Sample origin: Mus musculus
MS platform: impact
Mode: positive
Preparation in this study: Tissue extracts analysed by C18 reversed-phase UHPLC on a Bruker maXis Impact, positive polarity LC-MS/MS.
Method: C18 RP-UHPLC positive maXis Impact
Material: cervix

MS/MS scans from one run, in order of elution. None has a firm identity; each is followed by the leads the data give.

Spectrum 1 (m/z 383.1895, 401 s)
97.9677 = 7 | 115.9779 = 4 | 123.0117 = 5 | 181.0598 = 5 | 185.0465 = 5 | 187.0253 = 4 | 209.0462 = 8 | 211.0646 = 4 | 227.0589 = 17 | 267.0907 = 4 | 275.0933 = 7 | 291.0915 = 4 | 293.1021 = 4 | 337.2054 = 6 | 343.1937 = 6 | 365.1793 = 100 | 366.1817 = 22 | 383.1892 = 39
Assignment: Precursor loses H2O to 365.1793. Ranked ion formulas (unconfirmed): C21H24FN4O2+ (48% of fragment height). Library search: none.

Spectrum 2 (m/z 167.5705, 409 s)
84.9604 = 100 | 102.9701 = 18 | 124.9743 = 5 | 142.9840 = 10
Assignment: Reads as inorganic or metal-containing ion. Estimated probability 0.80.

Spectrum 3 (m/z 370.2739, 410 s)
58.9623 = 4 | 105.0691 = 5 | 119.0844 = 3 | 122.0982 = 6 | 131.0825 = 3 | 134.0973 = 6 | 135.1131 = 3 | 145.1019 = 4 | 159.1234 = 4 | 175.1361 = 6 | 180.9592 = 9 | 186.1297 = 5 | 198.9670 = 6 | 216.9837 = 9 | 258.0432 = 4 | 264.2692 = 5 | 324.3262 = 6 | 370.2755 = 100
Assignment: Tentative composition C24H36NO2+. This scan alone may not settle the call.

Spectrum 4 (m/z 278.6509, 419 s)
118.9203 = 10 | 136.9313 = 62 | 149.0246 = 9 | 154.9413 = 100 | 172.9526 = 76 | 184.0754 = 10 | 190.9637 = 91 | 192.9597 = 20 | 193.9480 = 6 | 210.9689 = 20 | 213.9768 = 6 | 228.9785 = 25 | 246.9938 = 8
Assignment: Reads as inorganic or metal-containing ion. Estimated probability 0.80.

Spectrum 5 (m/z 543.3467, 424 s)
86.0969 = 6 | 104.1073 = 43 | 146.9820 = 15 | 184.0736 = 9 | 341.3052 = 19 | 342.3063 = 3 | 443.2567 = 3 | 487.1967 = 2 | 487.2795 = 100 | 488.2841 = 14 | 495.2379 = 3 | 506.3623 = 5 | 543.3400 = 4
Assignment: Fragments with one fitting formula: 104.1073 C5H14NO+, 86.0969 C5H12N+. No confident formula. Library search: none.

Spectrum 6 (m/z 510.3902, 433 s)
86.0979 = 11 | 104.1074 = 99 "C5H14NO+" | 105.1072 = 4 | 125.0008 = 26 "C2H6O4P+" | 133.0857 = 6 | 181.0253 = 6 | 184.0737 = 100 "C5H15NO4P+" | 185.0763 = 7 | 240.1003 = 7 "C8H19NO5P+" | 327.2031 = 6 | 449.1978 = 4 | 449.2478 = 4 | 507.2904 = 7 | 507.3280 = 9 | 508.3008 = 4 | 508.3760 = 30 | 510.3934 = 54 "C26H57NO6P+ precursor"
Assignment: Probably LPC O-18:0, C26H56NO6P, as [M+H]+. Estimated probability 0.75.

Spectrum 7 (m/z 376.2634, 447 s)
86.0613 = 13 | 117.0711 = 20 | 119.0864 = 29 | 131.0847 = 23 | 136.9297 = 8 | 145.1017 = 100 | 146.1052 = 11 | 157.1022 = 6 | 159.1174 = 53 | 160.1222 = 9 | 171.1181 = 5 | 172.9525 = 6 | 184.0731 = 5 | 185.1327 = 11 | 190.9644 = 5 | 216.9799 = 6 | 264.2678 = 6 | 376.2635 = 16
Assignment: Fragments with one fitting formula: 159.1174 C12H15+, 157.1022 C12H13+, 145.1017 C11H13+, 119.0864 C9H11+. Ranked ion formulas (unconfirmed): C26H34NO+ (40% of fragment height). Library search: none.

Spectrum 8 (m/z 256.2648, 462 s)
88.0760 = 12 "C4H10NO+" | 102.0913 = 6 "C5H12NO+" | 116.1058 = 4 | 186.1857 = 4 "C11H24NO+" | 234.9456 = 3 | 256.2645 = 100 "C16H34NO+ precursor"
Assignment: Likely formula C16H33NO ([M+H]+, ion C16H34NO+). This scan alone may not settle the call. Estimated probability 0.71.
Candidates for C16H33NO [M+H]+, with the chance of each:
  N-heptyl-7-methyloctanamide, CCCCCCCNC(=O)CCCCCC(C)C 24%
  N-heptylnonanamide, CCCCCCCCC(=O)NCCCCCCC 12%
  N-tetradecylacetamide, CCCCCCCCCCCCCCNC(C)=O 7%
  N-(12-methyltridecyl)acetamide, CC(=O)NCCCCCCCCCCCC(C)C 7%
  Palmitamide, CCCCCCCCCCCCCCCC(N)=O 4%
  none of these 46%

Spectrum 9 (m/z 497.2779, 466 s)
184.0733 = 15 "C9H12O4+•" | 198.9677 = 18 | 216.9797 = 18 "C5H3N3O5S+•" | 248.1518 = 10 "C14H20N2O2+•" | 258.0421 = 14 "C8H10N4O4S+•" | 261.1526 = 9 "C13H25O3S+" | 264.2702 = 42 "C18H34N+" | 265.2763 = 7 | 362.2598 = 56 | 362.7643 = 20 | 371.2654 = 96 "C18H35N4O4+" | 371.7663 = 40 | 372.2754 = 12 "C20H38NO5+" | 380.2725 = 39 | 380.7721 = 12 | 441.2188 = 18 "C20H33N4O5S+" | 442.2233 = 10 | 497.2793 = 100 "C24H41N4O5S+ precursor"
Assignment: Tentative composition C24H41N4O5S+. This scan alone may not settle the call. Estimated probability 0.57.
Candidates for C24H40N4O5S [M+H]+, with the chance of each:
  Cc1c(C)c(S(=O)(=O)NC(N)=NCCCC(N)C(=O)OC(C)(C)C)c(C)c2c1OC(C)(C)CC2 31%
  none of these 69%

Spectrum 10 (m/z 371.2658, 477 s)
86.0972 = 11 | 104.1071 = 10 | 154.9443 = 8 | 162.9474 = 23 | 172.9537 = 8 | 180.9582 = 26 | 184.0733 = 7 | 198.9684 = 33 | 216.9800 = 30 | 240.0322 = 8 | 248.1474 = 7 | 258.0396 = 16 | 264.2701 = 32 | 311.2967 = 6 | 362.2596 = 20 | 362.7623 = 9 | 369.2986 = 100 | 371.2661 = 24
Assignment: Fragments with one fitting formula: 104.1071 C5H14NO+, 86.0972 C5H12N+. No confident formula. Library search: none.

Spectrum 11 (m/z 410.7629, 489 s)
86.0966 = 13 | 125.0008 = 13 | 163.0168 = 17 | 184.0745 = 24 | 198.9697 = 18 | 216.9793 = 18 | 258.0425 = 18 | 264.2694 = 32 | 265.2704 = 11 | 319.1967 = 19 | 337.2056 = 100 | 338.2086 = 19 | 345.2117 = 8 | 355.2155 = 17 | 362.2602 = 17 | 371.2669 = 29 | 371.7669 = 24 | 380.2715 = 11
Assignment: Fragments with one fitting formula: 86.0966 C5H12N+. No confident formula. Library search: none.

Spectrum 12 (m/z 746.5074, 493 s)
95.0861 = 9 "C7H11+" | 120.9664 = 11 | 164.0077 = 16 "C6H5NaO4+•" | 184.0739 = 100 | 185.0782 = 7 | 279.2682 = 8 "C19H35O+" | 361.2750 = 53 "C23H37O3+" | 362.2798 = 7 | 385.2749 = 14 "C25H37O3+" | 387.2889 = 10 "C23H40NaO3+" | 390.2767 = 11 | 602.5247 = 21 | 603.5319 = 9 | 605.4908 = 10 "C39H66NaO3+" | 609.5236 = 11 "C39H70NaO3+" | 703.4678 = 22 "C39H69NaO7P+" | 704.4716 = 15 | 746.5108 = 24 "C41H74NNaO7P+ precursor"
Assignment: Tentative composition C41H74NNaO7P+. Estimated probability 0.59.

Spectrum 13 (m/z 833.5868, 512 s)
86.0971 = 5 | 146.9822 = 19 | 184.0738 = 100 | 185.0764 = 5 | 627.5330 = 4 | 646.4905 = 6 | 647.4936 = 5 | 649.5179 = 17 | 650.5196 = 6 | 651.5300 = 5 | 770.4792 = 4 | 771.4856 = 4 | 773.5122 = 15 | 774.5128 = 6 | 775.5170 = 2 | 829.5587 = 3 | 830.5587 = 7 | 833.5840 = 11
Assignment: A weak lead: PC 40:7, C48H82NO8P, [M+H]+. The selected precursor is its M+1 isotope peak. Estimated probability 0.62.

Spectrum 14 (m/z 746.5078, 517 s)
164.0091 = 6 "C2H8NNaO4P+" | 184.0740 = 100 | 185.0772 = 5 | 279.2676 = 3 | 361.2741 = 17 "C23H37O3+" | 362.2760 = 2 | 387.2914 = 5 "C25H39O3+" | 390.2797 = 4 | 463.2268 = 3 | 601.5190 = 3 | 602.5219 = 13 | 603.5264 = 3 | 605.4913 = 3 | 609.5266 = 4 | 703.4719 = 9 | 704.4733 = 5 | 744.5566 = 4 | 746.5143 = 9 "C41H74NNaO7P+ precursor"
Assignment: Tentative composition C41H74NNaO7P+. Estimated probability 0.59.

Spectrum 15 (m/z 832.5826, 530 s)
86.0968 = 6 "C5H12N+" | 146.9821 = 23 "C2H5NaO4P+" | 184.0737 = 100 | 185.0771 = 6 | 627.5347 = 4 | 645.4850 = 7 "C34H71NaO7P+" | 646.4904 = 11 | 647.4971 = 6 | 649.5182 = 19 | 650.5215 = 7 | 770.4789 = 8 | 771.4875 = 6 | 773.5087 = 14 | 774.5125 = 9 | 828.5515 = 5 | 829.5540 = 12 | 830.5598 = 8 | 832.5821 = 30 "C46H84NNaO8P+ precursor"
Assignment: Tentative composition C46H84NNaO8P+. Likely class: Glycerophospholipids. Estimated probability 0.61.

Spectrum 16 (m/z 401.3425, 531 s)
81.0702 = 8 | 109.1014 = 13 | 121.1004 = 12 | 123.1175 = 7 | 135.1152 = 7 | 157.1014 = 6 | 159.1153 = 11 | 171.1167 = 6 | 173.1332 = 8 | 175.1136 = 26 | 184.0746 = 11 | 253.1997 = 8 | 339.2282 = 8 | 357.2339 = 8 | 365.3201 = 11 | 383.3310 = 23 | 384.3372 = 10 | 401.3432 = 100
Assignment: Fragments with one fitting formula: 173.1332 C13H17+, 157.1014 C12H13+, 123.1175 C9H15+, 109.1014 C8H13+, 81.0702 C6H9+. No confident formula. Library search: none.

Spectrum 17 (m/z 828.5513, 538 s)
86.0970 = 20 "C5H12N+" | 146.9824 = 100 "C2H5NaO4P+" | 184.0744 = 65 | 623.5023 = 13 | 625.5168 = 9 | 627.5358 = 15 | 645.4863 = 62 | 646.4894 = 30 | 647.4986 = 34 | 649.5177 = 64 | 650.5207 = 20 | 769.4791 = 56 "C43H71NaO8P+" | 770.4796 = 28 | 771.4957 = 25 "C43H73NaO8P+" | 772.5012 = 10 | 773.5092 = 64 "C43H75NaO8P+" | 774.5117 = 20 | 828.5508 = 67 "C46H80NNaO8P+ precursor"
Assignment: Tentative composition C46H80NNaO8P+. Estimated probability 0.53.

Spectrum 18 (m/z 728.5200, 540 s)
86.0970 = 9 "C5H12N+" | 146.9822 = 100 "C2H5NaO4P+" | 164.9932 = 8 "C2H7NaO5P+" | 184.0742 = 63 | 337.2740 = 7 "C21H37O3+" | 361.2747 = 6 "C23H37O3+" | 523.4745 = 35 "C33H63O4+" | 524.4758 = 17 | 542.4928 = 9 "C34H65NNaO2+" | 544.5056 = 13 | 545.4548 = 42 "C33H62NaO4+" | 546.4576 = 19 | 585.5242 = 6 "C37H70NaO3+" | 666.4871 = 7 | 668.4993 = 18 "C36H72NNaO6P+" | 669.4472 = 50 "C35H67NaO8P+" | 670.4524 = 21 | 728.5209 = 69 "C38H76NNaO8P+ precursor"
Assignment: Likely formula C38H76NO8P ([M+Na]+, ion C38H76NNaO8P+). Likely class: Glycerophospholipids. Estimated probability 0.75.

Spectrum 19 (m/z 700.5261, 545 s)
184.0735 = 100 "C5H15NO4P+" | 263.2371 = 3 | 266.2857 = 4 | 279.2661 = 6 | 311.2969 = 22 | 312.2983 = 13 | 313.2746 = 5 "C19H37O3+" | 313.3032 = 3 | 337.2751 = 54 "C21H37O3+" | 338.2795 = 13 | 364.2627 = 8 "C18H39NO4P+" | 514.4612 = 5 | 559.5081 = 6 | 638.4490 = 4 | 697.6555 = 8 | 698.1274 = 7 | 698.4604 = 6 | 698.7921 = 6
Assignment: Tentative composition C39H75NO7P+. Likely class: Glycerophospholipids. Estimated probability 0.69.

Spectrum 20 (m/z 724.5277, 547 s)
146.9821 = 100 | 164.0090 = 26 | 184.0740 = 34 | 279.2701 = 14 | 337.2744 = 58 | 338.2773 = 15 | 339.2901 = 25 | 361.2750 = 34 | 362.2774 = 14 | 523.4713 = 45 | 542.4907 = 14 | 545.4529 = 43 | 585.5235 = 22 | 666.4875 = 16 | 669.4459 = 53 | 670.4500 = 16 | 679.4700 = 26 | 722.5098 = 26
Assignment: Tentative composition C41H75NO7P+.

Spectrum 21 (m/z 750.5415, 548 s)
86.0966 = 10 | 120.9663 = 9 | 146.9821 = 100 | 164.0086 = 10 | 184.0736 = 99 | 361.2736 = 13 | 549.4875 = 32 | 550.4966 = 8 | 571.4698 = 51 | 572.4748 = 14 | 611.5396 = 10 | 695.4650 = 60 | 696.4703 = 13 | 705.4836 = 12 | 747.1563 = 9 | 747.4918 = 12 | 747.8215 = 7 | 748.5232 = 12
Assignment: Tentative composition C43H77NO7P+. This scan alone may not settle the call.

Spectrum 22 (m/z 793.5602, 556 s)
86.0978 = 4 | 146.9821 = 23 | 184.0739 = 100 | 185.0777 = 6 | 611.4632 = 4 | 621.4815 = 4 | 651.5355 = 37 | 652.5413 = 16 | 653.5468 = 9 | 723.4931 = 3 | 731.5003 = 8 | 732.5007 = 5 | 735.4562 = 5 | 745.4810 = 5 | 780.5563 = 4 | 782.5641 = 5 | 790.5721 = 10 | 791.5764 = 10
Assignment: Tentative composition C45H79NO8P+. The selected precursor is its M+1 isotope peak. Estimated probability 0.83.

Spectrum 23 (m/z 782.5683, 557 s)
86.0967 = 4 | 146.9821 = 24 | 184.0739 = 100 "C5H15NO4P+" | 185.0774 = 6 | 575.5034 = 4 "C37H67O4+" | 577.5200 = 5 "C37H69O4+" | 597.4866 = 9 "C32H70O7P+" | 598.4899 = 4 | 599.5007 = 8 | 600.5064 = 3 | 721.4779 = 9 | 722.4805 = 4 | 723.4946 = 9 | 724.4973 = 4 | 780.5520 = 14 | 782.5690 = 25 "C44H81NO8P+ precursor"
Assignment: Tentative composition C44H81NO8P+. Likely class: Glycerophospholipids. Estimated probability 0.70.

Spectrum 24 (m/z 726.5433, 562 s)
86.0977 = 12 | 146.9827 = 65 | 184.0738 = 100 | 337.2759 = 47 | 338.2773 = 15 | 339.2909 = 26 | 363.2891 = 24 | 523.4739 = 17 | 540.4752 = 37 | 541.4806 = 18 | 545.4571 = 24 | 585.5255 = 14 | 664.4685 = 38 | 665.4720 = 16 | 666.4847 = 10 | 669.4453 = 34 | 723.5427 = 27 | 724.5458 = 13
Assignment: Ion formula C41H77NO7P+; adduct and structure open.

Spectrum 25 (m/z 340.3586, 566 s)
88.0759 = 13 "C4H10NO+" | 338.3410 = 5 | 340.3595 = 100 "C22H46NO+ precursor"
Assignment: Likely formula C22H45NO ([M+H]+, ion C22H46NO+). Estimated probability 0.93.
Candidates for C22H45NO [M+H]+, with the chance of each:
  4-octadecylmorpholine, CCCCCCCCCCCCCCCCCCN1CCOCC1 15%
  N-octadecylbutanamide, CCCCCCCCCCCCCCCCCCNC(=O)CCC 4%
  none of these 81%
